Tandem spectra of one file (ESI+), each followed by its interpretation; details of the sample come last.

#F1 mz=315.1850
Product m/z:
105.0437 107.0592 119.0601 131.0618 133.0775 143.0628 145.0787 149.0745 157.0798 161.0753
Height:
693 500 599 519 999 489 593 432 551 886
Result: Fragments with one fitting formula: 119.0601 C7H7N2+. Retention time: 105 s.

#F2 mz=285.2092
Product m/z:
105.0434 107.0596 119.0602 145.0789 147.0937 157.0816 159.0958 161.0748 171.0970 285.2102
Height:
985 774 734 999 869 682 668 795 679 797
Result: Fragments with one fitting formula: 119.0602 C7H7N2+. Retention time: 105 s.

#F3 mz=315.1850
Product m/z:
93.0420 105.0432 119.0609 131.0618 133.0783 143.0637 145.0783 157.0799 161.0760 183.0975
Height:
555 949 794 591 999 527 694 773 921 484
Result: No confident match or formula. Retention time: 108 s.

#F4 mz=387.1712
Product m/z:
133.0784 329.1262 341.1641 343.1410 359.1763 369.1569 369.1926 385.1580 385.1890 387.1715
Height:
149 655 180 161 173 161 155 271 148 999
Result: Losses from the precursor: CO to 359.1763, CH2O2 to 341.1641. Retention time: 110 s.

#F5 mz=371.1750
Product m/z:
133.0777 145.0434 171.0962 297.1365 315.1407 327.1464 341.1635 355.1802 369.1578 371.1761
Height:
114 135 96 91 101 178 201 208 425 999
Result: Losses from the precursor: CH2O to 341.1635. Retention time: 111 s.

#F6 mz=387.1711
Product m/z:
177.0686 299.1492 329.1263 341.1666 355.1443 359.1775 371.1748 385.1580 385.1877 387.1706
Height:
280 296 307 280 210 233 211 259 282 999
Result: Losses from the precursor: CH4O to 355.1443. Retention time: 112 s.

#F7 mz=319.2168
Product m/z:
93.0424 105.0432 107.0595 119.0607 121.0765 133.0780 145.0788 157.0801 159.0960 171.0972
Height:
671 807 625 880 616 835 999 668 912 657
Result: Fragments with one fitting formula: 119.0607 C7H7N2+. Retention time: 113 s.

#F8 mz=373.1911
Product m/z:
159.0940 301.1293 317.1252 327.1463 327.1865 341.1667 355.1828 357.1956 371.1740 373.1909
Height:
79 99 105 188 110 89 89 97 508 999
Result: Best ion formula, uncertain: C24H25N2O2+. This ion alone may not settle the call. Retention time: 114 s.

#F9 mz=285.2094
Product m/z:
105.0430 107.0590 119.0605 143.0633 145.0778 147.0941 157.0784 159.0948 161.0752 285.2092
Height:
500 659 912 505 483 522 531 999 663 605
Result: Fragments with one fitting formula: 119.0605 C7H7N2+. Retention time: 114 s.

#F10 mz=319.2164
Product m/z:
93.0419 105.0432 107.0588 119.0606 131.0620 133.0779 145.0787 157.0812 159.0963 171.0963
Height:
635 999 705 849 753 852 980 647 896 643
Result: Fragments with one fitting formula: 119.0606 C7H7N2+. Retention time: 114 s.

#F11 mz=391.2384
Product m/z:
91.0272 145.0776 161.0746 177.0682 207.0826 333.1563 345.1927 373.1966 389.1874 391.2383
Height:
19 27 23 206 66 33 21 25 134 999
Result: Unknown. Retention time: 115 s.

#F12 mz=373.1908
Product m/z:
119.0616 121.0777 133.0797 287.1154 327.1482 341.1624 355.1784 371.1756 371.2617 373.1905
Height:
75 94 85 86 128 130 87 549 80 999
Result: Losses from the precursor: H2O to 355.1784, C2H6O to 327.1482. Tentative formulas, best first: C16H29N4O4S+ (score 0.46, explains 40%). Retention time: 115 s.

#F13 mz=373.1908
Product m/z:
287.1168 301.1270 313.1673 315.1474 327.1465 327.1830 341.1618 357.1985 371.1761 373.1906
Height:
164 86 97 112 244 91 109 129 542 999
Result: Unassigned. Retention time: 117 s.

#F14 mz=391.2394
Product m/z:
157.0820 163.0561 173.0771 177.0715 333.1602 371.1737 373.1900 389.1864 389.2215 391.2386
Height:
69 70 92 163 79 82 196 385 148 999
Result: No confident match or formula. Retention time: 117 s.

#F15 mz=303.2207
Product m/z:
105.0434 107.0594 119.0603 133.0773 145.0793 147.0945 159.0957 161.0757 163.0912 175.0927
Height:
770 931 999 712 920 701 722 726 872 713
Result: No confident match or formula. Retention time: 118 s.

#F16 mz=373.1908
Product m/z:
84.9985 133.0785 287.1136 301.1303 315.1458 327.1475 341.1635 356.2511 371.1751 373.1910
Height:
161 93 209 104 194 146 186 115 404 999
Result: Losses from the precursor: CH4O to 341.1635, C2H6O to 327.1475. Retention time: 120 s.

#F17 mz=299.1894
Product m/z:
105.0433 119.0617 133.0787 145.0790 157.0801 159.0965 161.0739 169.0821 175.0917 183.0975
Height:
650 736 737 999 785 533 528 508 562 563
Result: No confident match or formula. Retention time: 120 s.

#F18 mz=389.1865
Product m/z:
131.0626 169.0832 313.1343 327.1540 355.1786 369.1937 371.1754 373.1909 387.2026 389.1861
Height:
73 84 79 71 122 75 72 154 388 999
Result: Losses from the precursor: H2O to 371.1754. Retention time: 120 s.

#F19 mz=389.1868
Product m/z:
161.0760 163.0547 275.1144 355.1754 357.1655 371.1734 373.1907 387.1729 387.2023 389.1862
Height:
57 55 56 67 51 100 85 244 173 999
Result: Fragments with one fitting formula: 163.0547 C13H7+. Retention time: 121 s.

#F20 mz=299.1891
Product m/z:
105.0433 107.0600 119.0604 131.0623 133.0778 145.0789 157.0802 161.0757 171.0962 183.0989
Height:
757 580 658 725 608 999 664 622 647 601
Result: Fragments with one fitting formula: 107.0600 C6H7N2+. Retention time: 122 s.

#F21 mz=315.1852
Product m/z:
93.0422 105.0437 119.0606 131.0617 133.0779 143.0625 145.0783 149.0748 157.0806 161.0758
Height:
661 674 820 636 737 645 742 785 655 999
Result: Fragments with one fitting formula: 119.0606 C7H7N2+. Retention time: 123 s.

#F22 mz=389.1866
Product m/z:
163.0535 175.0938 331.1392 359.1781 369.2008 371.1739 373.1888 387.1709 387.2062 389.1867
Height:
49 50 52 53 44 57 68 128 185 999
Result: Unknown. Retention time: 123 s.

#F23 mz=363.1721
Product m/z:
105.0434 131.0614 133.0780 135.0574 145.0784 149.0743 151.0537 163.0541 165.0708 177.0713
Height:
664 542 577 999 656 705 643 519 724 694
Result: Not annotated. Retention time: 124 s.

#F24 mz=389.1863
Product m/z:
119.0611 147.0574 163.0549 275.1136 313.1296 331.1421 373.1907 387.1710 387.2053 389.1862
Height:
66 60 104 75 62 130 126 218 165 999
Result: Not annotated. Retention time: 125 s.

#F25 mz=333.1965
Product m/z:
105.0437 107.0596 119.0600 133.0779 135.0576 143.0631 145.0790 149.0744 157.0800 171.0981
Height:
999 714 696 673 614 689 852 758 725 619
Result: Fragments with one fitting formula: 119.0600 C7H7N2+. Retention time: 127 s.

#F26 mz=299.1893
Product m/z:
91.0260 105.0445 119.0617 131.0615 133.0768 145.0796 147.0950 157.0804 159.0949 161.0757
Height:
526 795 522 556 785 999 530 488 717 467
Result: Unknown. Retention time: 128 s.

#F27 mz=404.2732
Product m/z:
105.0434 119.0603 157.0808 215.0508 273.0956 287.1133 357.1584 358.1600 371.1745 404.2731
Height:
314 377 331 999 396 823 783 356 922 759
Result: Fragments with one fitting formula: 119.0603 C7H7N2+. Retention time: 129 s.

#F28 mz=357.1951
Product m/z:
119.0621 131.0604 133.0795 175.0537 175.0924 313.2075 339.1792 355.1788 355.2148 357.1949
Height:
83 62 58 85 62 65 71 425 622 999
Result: No annotation. Retention time: 130 s.

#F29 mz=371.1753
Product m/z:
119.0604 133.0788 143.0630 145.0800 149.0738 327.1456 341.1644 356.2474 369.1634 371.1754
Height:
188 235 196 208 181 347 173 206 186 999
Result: Losses from the precursor: CH2O to 341.1644. Fragments with one fitting formula: 119.0604 C7H7N2+. Retention time: 130 s.

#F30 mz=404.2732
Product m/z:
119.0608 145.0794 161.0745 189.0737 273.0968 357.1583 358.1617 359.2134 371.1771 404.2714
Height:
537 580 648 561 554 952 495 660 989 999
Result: Fragments with one fitting formula: 119.0608 C7H7N2+. Retention time: 131 s.

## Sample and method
Organism or sample type: Lobophytum sp.
MS platform: maXis
Study design: Extracts of soft corals of the genus Lobophytum collected at Sabang Island were profiled by LC-MS/MS for diterpenes (cembranoids) and analysed by molecular networking.
Material: soft coral extract
Study: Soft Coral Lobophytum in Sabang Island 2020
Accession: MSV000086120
